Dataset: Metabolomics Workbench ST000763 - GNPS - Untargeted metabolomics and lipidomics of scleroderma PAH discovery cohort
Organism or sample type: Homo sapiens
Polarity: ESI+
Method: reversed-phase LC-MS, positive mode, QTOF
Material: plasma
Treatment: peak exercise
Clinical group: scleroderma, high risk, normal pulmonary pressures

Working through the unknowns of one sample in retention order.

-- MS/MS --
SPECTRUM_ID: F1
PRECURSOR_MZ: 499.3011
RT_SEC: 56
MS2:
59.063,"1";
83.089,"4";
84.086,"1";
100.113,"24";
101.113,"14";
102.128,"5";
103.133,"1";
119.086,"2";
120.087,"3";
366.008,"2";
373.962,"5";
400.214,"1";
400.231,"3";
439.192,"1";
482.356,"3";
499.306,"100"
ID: By mass alone: 119.086 C9H11+, 102.128 C6H16N+, 100.113 C6H14N+.

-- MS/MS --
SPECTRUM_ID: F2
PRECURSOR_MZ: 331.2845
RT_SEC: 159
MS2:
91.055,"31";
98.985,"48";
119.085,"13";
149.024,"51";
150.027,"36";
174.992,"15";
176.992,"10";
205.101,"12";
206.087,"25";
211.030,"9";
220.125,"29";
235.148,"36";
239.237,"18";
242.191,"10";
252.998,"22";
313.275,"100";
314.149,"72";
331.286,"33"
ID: Tentatively the lipid MG 16:0 (C19H38O4, [M+H]+).

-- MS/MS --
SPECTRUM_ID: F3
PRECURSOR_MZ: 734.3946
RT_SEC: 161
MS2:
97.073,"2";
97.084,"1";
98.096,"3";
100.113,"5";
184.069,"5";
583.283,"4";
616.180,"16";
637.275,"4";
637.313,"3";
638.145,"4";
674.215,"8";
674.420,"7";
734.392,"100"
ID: By mass alone: 100.113 C6H14N+, 98.096 C6H12N+.

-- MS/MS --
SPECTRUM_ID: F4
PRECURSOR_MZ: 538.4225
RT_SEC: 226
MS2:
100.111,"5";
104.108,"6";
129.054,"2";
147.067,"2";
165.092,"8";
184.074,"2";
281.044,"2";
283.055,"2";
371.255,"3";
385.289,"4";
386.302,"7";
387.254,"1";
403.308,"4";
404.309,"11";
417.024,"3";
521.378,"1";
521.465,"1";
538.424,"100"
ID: Likely formula C28H60NO6P ([M+H]+, ion C28H61NO6P+).

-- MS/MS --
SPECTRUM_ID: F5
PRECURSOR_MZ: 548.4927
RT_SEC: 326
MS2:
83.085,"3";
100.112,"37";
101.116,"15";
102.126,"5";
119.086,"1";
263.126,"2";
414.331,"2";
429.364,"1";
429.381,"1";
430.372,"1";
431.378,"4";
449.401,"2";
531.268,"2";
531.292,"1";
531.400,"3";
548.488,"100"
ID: By mass alone: 100.112 C6H14N+, 83.085 C6H11+.

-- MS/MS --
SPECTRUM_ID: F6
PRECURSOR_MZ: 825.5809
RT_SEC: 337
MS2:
184.075,"11" C12H10NO+;
185.074,"2";
626.532,"1";
642.530,"6";
752.525,"2" C43H74N2NaO5P+•;
766.488,"2";
766.518,"7" C44H74NNaO6P+;
766.552,"2";
780.558,"3" C45H78N2NaO5P+•;
780.582,"2";
807.589,"2";
808.527,"2";
825.589,"100" C47H83N2NaO6P+ (precursor)
ID: Tentative composition C47H83N2NaO6P+. Estimated probability 0.89.

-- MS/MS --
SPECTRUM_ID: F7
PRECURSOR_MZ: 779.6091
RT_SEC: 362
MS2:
184.073,"100" C5H15NO4P+;
185.075,"7";
596.461,"2";
692.498,"5" C40H71NO6P+;
720.459,"6";
728.580,"2";
729.596,"9";
730.583,"4";
730.607,"4";
732.553,"44" C43H77N2O5P+•;
733.558,"64" C44H78O6P+;
734.557,"56" C44H79O6P+•;
735.562,"20";
751.571,"11" C43H80N2O6P+;
752.555,"3";
752.583,"4";
754.534,"7";
770.481,"3"
ID: Tentatively the lipid SM 40:5;O2 (C45H83N2O6P, [M+H]+). Estimated probability 0.53.

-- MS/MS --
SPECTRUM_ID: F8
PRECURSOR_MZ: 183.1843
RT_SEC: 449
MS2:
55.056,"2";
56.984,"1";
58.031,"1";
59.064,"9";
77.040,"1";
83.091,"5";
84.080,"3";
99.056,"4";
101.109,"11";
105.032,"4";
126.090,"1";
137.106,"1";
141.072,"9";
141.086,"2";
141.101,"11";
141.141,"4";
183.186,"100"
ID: Tentative composition C11H23N2+. This scan alone may not settle the call.

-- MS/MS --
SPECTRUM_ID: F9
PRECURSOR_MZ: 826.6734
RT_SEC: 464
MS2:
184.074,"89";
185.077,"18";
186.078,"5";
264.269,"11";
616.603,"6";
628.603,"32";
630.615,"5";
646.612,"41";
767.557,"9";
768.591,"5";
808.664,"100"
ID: Mass differences fit H2O to 808.664, C6H12O6 to 646.612.

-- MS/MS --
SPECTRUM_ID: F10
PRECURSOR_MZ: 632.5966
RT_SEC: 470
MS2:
236.238,"2";
248.238,"7" C17H30N+;
250.253,"23" C17H32N+;
252.271,"2";
262.254,"7" C18H32N+;
264.268,"12" C18H34N+;
265.273,"7";
266.271,"5";
268.268,"2";
584.566,"2";
596.564,"3";
596.587,"3";
614.584,"100" C41H76NO2+
ID: Likely formula C41H77NO3 ([M+H]+, ion C41H78NO3+). Class: Sphingolipids. Estimated probability 0.97.

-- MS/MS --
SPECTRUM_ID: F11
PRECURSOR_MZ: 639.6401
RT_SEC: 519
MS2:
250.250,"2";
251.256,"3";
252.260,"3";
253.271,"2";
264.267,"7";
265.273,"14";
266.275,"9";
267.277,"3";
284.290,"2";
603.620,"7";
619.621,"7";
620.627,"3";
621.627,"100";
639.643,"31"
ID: Tentative formulas, best first: C40H83N2O3+ 0.91. If right, neutral C40H82N2O3, [M+H]+. Under C40H83N2O3+: fragments: 621.627 C40H81N2O2+, 603.620 C40H79N2O+, 264.267 C18H34N+.

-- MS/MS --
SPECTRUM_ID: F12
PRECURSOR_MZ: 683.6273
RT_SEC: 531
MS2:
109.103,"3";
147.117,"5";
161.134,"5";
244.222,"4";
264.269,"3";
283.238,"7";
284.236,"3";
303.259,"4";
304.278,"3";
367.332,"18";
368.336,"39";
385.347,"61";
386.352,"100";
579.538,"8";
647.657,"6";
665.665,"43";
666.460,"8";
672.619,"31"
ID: Tentative composition C41H83N2O5+. This ion alone may not settle the call.

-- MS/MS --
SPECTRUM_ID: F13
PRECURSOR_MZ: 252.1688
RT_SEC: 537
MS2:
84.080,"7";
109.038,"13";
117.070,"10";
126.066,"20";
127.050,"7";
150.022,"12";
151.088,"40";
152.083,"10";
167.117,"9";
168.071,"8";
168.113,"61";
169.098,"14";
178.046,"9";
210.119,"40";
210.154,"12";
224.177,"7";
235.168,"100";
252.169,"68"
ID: By mass alone: 168.113 C8H14N3O+, 126.066 C5H8N3O+, 84.080 C5H10N+.

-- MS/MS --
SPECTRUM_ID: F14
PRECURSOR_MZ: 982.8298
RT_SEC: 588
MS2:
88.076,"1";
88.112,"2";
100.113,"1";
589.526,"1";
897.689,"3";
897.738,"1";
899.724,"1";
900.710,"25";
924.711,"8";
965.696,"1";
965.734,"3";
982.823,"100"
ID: By mass alone: 88.112 C5H14N+, 88.076 C4H10NO+.

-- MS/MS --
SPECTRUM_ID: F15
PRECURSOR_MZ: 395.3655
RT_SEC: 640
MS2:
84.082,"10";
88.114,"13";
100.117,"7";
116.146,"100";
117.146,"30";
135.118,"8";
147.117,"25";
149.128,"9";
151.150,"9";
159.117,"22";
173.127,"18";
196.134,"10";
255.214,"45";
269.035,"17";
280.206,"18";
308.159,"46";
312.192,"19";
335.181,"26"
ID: By mass alone: 159.117 C12H15+, 149.128 C6H17N2O2+, 147.117 C11H15+.

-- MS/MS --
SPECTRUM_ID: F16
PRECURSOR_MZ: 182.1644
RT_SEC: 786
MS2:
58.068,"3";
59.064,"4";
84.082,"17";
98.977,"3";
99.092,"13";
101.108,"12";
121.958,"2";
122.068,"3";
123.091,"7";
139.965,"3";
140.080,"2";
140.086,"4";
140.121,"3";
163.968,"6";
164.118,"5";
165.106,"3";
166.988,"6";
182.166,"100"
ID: Tentative composition C10H20N3+. This ion alone may not settle the call.

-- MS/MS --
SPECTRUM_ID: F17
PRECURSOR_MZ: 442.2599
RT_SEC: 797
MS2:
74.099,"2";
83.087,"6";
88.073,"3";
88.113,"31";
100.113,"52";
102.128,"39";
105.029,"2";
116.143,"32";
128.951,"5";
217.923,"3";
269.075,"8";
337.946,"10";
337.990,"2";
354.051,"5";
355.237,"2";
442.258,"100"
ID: By mass alone: 116.143 C7H18N+, 102.128 C6H16N+.

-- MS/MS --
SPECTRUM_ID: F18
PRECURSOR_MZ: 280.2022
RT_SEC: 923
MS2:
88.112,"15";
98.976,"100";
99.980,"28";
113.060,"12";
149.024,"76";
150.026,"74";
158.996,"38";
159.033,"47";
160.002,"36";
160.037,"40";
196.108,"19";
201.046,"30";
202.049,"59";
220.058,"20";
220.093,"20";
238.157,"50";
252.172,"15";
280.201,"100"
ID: Mass differences fit C2H4 to 252.172. By mass alone: 113.060 C6H9O2+, 88.112 C5H14N+.

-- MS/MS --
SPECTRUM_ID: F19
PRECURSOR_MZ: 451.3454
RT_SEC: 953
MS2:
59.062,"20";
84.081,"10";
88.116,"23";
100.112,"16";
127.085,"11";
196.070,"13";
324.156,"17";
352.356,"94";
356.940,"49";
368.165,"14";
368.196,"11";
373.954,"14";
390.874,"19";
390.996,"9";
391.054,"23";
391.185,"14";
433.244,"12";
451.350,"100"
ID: By mass alone: 100.112 C6H14N+, 84.081 C5H10N+.

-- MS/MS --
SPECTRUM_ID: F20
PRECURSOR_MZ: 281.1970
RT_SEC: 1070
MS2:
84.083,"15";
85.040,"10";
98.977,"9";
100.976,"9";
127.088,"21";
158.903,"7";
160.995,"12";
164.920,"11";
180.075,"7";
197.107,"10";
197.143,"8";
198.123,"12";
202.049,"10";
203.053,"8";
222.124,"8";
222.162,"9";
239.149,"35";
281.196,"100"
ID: Mass differences fit C3H6 to 239.149, C3H9N to 222.124. By mass alone: 85.040 C3H5N2O+.
